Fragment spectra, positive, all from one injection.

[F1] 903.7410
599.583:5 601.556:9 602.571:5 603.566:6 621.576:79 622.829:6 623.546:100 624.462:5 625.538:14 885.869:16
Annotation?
Ion formula probably C57H100NaO6+. A better scan would help confirm this. Observed at 27.3 min.

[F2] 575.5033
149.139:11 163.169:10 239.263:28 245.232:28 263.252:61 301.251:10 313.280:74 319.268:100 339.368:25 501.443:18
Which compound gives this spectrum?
Ion formula probably C37H67O4+. A better scan would help confirm this. Observed at 27.9 min.

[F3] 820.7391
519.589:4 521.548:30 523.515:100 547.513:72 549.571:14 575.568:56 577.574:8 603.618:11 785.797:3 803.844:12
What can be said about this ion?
Composition C51H98NO6+; not identified further. A better scan would help confirm this. Observed at 27.3 min.

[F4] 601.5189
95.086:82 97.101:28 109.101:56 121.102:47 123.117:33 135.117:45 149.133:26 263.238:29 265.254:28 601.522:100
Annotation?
C39H69O4+; most likely C39H70O5 as [M+H-H2O]+. No structure assigned. Observed at 27.7 min.
Fragment ions: 601.522 precursor; 265.254 C18H33O+; 263.238 C18H31O+; 149.133 C11H17+; 135.117 C10H15+; 123.117 C9H15+; 121.102 C9H13+; 109.101 C8H13+; 97.101 C7H13+; 95.086 C7H11+

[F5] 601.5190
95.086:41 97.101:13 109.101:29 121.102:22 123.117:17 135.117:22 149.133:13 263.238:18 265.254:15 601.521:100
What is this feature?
C39H69O4+; most likely C39H70O5 as [M+H-H2O]+. No structure assigned. Observed at 27.2 min.
Fragment ions: 601.521 precursor; 265.254 C18H33O+; 263.238 C18H31O+; 149.133 C11H17+; 135.117 C10H15+; 123.117 C9H15+; 121.102 C9H13+; 109.101 C8H13+; 97.101 C7H13+; 95.086 C7H11+

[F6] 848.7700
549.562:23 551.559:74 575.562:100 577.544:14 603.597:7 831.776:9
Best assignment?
Composition C53H102NO6+; not identified further. Class: Glycerolipids. A better scan would help confirm this. Observed at 27.8 min.
Fragment ions: 549.562 C37H73O2+

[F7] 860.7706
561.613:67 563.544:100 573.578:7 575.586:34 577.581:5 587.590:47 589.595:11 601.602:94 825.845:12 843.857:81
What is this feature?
Ion formula probably C54H102NO6+. Observed at 27.5 min.

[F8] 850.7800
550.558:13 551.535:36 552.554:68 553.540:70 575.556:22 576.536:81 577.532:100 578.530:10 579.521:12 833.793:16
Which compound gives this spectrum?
Ion formula probably C53H102NO6+. The selected precursor is its M+2 isotope peak. Observed at 27.8 min.

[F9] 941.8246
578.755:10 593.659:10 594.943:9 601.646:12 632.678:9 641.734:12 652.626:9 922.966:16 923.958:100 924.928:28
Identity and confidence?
Ion formula probably C59H109N2O6+. This ion alone may not settle the call. Observed at 27.8 min.

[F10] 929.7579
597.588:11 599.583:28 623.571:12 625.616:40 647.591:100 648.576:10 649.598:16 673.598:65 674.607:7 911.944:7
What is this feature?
Composition C59H102NaO6+; not identified further. A better scan would help confirm this. Observed at 27.6 min.

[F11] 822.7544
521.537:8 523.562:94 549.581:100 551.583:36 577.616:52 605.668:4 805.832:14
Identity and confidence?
Ion formula probably C51H100NO6+. A better scan would help confirm this. Observed at 27.8 min.

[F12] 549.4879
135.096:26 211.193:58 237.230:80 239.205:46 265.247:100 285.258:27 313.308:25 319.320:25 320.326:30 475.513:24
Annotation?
Composition C35H65O4+; not identified further. A better scan would help confirm this. Observed at 27.2 min.

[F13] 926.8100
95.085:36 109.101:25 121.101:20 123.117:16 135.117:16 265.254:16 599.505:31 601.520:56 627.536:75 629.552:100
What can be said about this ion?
Ion formula probably C59H106NO6+. Observed at 27.8 min.

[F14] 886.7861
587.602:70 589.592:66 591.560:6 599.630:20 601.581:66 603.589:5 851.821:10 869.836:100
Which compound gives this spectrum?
Ion formula probably C56H104NO6+. A better scan would help confirm this. Observed at 27.5 min.
Fragment ions: 589.592 C40H77O2+

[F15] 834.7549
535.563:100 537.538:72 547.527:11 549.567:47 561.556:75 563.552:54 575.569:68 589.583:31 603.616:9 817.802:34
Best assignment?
Ion formula probably C52H100NO6+. A better scan would help confirm this. Observed at 27.4 min.

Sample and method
Mass spectrometer: LTQ Velos ETD
Run type: pooled QC
Method: LC-MS/MS lipidomics, positive mode
Project: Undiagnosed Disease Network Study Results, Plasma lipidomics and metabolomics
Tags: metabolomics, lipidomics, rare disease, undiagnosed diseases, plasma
